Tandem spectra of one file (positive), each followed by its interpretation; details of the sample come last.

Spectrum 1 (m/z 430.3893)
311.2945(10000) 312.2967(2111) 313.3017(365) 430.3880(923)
[M]+ of C25H52NO4; a weak lead is bis(2-hydroxyethyl)-methyl-(2-octadecanoyloxyethyl)azanium, CCCCCCCCCCCCCCCCCC(=O)OCC[N+](C)(CCO)CCO or something close to it. (p = 0.62). Eluted at 534 s.
Peak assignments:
  311.2945 C20H39O2+ (loss of C5H13NO2)
  430.3880 C25H52NO4+ precursor
Possible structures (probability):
  62% bis(2-hydroxyethyl)-methyl-(2-octadecanoyloxyethyl)azanium, CCCCCCCCCCCCCCCCCC(=O)OCC[N+](C)(CCO)CCO as [M]+
  4% 2-(2-prop-2-enoxyethoxy)ethyl octadecanoate, C=CCOCCOCCOC(=O)CCCCCCCCCCCCCCCCC as [M+NH4]+
  3% 2-[2-[2-(methylamino)ethoxy]ethoxy]ethyl octadecanoate, CCCCCCCCCCCCCCCCCC(=O)OCCOCCOCCNC as [M+H]+
  31% other

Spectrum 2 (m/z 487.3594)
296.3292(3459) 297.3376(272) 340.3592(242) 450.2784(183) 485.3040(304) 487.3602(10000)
Best ion formula, uncertain: C25H52NaO7+. Another ion of the same compound would help confirm this. Eluted at 532 s.

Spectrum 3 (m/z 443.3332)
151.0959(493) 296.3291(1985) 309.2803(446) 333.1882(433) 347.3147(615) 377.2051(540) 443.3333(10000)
Best ion formula, uncertain: C23H48NaO6+. Another ion of the same compound would help confirm this. Eluted at 532 s.

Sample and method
Organism listed for the study: Homo sapiens
MS platform: maXis
This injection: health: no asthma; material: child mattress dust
Study: Mattress Dust
